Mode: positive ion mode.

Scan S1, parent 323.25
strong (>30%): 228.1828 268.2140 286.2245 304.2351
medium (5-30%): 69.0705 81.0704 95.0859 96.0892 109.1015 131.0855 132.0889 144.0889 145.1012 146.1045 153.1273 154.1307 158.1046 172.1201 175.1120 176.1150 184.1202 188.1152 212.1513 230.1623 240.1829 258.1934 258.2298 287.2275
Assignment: Low-mass fragments fit 145.1012 C11H13+, 131.0855 C10H11+, 109.1015 C8H13+, 95.0859 C7H11+, 81.0704 C6H9+, 69.0705 C5H9+. Eluted at 4.7 min.

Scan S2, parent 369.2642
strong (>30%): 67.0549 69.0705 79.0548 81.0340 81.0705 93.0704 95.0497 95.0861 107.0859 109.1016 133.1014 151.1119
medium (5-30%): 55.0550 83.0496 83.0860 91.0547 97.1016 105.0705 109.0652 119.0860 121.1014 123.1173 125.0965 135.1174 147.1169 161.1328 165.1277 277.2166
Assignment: Low-mass fragments fit 165.1277 C11H17O+, 161.1328 C12H17+, 151.1119 C10H15O+, 147.1169 C11H15+, 125.0965 C8H13O+, 123.1173 C9H15+, 119.0860 C9H11+, 109.1016 C8H13+, 109.0652 C7H9O+, 107.0859 C8H11+, 105.0705 C8H9+, 97.1016 C7H13+, 95.0861 C7H11+, 95.0497 C6H7O+, 93.0704 C7H9+, 91.0547 C7H7+, 83.0860 C6H11+, 83.0496 C5H7O+, 81.0705 C6H9+, 81.0340 C5H5O+, 79.0548 C6H7+. Commonly read as 91.0547 (benzyl or tropylium), though other structures fit. Eluted at 5.6 min.

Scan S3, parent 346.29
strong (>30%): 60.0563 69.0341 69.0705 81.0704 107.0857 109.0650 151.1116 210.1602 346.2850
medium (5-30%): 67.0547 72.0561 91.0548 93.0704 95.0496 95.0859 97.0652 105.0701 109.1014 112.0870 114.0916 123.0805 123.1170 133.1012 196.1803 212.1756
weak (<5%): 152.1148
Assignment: Low-mass fragments fit 123.1170 C9H15+, 123.0805 C8H11O+, 114.0916 C6H12NO+, 112.0870 C5H10N3+, 109.1014 C8H13+, 109.0650 C7H9O+, 107.0857 C8H11+, 105.0701 C8H9+, 97.0652 C6H9O+, 95.0859 C7H11+, 95.0496 C6H7O+, 93.0704 C7H9+, 91.0548 C7H7+, 81.0704 C6H9+, 72.0561 C2H6N3+, 69.0705 C5H9+, 69.0341 C4H5O+, 67.0547 C5H7+. Eluted at 4.5 min.

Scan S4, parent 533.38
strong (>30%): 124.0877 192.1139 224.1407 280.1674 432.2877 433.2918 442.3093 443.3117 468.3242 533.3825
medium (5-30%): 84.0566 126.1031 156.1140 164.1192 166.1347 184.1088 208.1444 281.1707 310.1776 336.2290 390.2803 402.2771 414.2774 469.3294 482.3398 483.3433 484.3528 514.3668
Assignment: Low-mass fragments fit 126.1031 C6H12N3+. Eluted at 5.0 min.

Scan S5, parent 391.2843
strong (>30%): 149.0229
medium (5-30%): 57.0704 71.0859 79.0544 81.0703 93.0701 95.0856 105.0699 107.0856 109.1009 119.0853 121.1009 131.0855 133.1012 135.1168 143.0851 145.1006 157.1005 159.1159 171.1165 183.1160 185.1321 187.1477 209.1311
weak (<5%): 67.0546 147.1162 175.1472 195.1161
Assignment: Low-mass fragments fit 171.1165 C13H15+, 131.0855 C10H11+, 119.0853 C9H11+, 109.1009 C8H13+, 107.0856 C8H11+, 105.0699 C8H9+, 95.0856 C7H11+, 93.0701 C7H9+, 81.0703 C6H9+, 79.0544 C6H7+, 71.0859 C5H11+, 57.0704 C4H9+. Eluted at 5.9 min.

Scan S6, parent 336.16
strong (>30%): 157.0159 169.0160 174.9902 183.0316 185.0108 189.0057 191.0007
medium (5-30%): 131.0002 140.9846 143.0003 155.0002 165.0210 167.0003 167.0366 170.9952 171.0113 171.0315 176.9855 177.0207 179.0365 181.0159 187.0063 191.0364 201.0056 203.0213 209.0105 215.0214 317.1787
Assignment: Reads as metal adduct ion. Eluted at 5.7 min.

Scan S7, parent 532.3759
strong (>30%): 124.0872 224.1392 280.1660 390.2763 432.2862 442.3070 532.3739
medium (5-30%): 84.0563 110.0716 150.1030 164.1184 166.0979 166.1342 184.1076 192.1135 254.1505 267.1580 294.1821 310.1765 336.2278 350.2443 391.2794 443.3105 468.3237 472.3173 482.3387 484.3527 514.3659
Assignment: Low-mass fragments fit 166.1342 C9H16N3+, 166.0979 C8H12N3O+, 164.1184 C9H14N3+, 150.1030 C8H12N3+, 124.0872 C6H10N3+, 110.0716 C5H8N3+. Eluted at 5.0 min.

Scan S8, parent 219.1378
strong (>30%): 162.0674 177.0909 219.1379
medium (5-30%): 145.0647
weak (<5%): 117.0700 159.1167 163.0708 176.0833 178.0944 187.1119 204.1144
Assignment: Low-mass fragments fit 159.1167 C12H15+, 117.0700 C9H9+. Eluted at 6.0 min.

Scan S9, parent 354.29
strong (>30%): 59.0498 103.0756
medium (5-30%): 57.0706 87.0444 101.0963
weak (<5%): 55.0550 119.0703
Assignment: Low-mass fragments fit 103.0756 C5H11O2+, 101.0963 C6H13O+, 87.0444 C4H7O2+. Eluted at 5.1 min.

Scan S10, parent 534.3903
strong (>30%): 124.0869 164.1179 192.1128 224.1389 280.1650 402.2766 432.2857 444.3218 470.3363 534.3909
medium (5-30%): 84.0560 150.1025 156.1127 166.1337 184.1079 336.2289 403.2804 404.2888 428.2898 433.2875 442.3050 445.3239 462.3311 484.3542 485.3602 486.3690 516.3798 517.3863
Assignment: Low-mass fragments fit 166.1337 C9H16N3+, 164.1179 C9H14N3+, 150.1025 C8H12N3+, 124.0869 C6H10N3+, 84.0560 C3H6N3+. Eluted at 5.2 min.

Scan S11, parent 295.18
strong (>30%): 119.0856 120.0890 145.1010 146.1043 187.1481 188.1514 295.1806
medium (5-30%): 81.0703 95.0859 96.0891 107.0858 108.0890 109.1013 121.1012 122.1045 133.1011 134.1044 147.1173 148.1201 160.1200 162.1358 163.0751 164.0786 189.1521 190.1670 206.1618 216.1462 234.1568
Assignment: Low-mass fragments fit 147.1173 C11H15+, 145.1010 C11H13+, 119.0856 C9H11+, 109.1013 C8H13+, 107.0858 C8H11+, 95.0859 C7H11+, 81.0703 C6H9+. Eluted at 4.5 min.

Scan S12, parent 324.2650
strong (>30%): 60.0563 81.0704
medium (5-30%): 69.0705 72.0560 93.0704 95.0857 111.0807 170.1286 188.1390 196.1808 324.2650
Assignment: Low-mass fragments fit 170.1286 C8H16N3O+, 111.0807 C7H11O+, 95.0857 C7H11+, 93.0704 C7H9+, 81.0704 C6H9+, 72.0560 C2H6N3+, 69.0705 C5H9+. Eluted at 5.4 min.

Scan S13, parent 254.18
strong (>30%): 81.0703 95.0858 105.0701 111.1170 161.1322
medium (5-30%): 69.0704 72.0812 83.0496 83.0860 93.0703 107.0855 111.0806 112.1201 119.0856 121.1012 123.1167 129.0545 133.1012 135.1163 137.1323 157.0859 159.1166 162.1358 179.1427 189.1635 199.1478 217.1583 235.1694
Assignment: Unassigned. Eluted at 5.1 min.

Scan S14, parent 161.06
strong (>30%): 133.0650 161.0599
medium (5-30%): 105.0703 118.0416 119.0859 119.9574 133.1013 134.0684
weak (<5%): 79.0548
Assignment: Low-mass fragments fit 105.0703 C8H9+. Eluted at 5.7 min.

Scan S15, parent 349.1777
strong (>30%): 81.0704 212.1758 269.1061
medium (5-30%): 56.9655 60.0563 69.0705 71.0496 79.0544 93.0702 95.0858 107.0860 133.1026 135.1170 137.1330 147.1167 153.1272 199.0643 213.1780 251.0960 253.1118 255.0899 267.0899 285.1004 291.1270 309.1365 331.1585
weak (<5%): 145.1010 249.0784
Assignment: Low-mass fragments fit 153.1272 C10H17O+, 147.1167 C11H15+, 137.1330 C10H17+, 107.0860 C8H11+, 95.0858 C7H11+, 93.0702 C7H9+, 81.0704 C6H9+, 79.0544 C6H7+, 71.0496 C4H7O+, 69.0705 C5H9+. Eluted at 4.6 min.

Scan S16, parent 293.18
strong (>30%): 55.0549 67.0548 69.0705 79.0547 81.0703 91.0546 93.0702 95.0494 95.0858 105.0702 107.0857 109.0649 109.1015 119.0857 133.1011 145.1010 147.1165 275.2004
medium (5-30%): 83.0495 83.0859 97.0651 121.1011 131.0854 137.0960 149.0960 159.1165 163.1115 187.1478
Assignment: Low-mass fragments fit 119.0857 C9H11+, 109.1015 C8H13+, 107.0857 C8H11+, 105.0702 C8H9+, 95.0858 C7H11+, 93.0702 C7H9+, 91.0546 C7H7+, 83.0859 C6H11+, 83.0495 C5H7O+, 81.0703 C6H9+, 79.0547 C6H7+, 69.0705 C5H9+, 67.0548 C5H7+. Commonly read as 91.0546 (benzyl or tropylium), though other structures fit. Eluted at 4.7 min.

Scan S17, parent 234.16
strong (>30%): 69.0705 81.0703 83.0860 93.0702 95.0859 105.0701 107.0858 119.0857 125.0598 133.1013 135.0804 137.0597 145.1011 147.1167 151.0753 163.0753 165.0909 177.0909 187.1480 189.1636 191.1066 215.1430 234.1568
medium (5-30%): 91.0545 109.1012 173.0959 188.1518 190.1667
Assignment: Low-mass fragments fit 147.1167 C11H15+, 145.1011 C11H13+, 135.0804 C9H11O+, 119.0857 C9H11+, 109.1012 C8H13+, 107.0858 C8H11+, 105.0701 C8H9+, 95.0859 C7H11+, 93.0702 C7H9+, 91.0545 C7H7+, 83.0860 C6H11+, 81.0703 C6H9+, 69.0705 C5H9+. Commonly read as 91.0545 (benzyl or tropylium), though other structures fit. Eluted at 4.5 min.

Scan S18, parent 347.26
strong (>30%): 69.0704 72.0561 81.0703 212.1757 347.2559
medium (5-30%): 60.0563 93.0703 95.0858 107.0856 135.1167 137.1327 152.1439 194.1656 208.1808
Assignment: Low-mass fragments fit 137.1327 C10H17+, 107.0856 C8H11+, 95.0858 C7H11+, 93.0703 C7H9+, 81.0703 C6H9+, 72.0561 C2H6N3+, 69.0704 C5H9+. Eluted at 5.1 min.

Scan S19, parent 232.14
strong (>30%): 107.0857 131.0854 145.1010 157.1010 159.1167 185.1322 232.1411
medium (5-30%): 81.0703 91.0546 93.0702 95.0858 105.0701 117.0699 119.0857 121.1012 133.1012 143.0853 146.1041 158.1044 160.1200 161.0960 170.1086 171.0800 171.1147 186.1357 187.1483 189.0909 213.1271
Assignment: Unassigned. Eluted at 4.8 min.

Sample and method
Organism: Euphorbiaceae
MS platform: Q-Exactive Plus
Preparation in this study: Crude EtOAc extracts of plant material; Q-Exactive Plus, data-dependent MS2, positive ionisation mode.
Method: Q-Exactive Plus, ddMS2, positive mode
Setting: New Caledonia
Material: plant crude extract
Extract: ethyl acetate
Title: New Caledonian Euphorbiaceae part1
Keywords: euphorbiaceae, new-caledonia
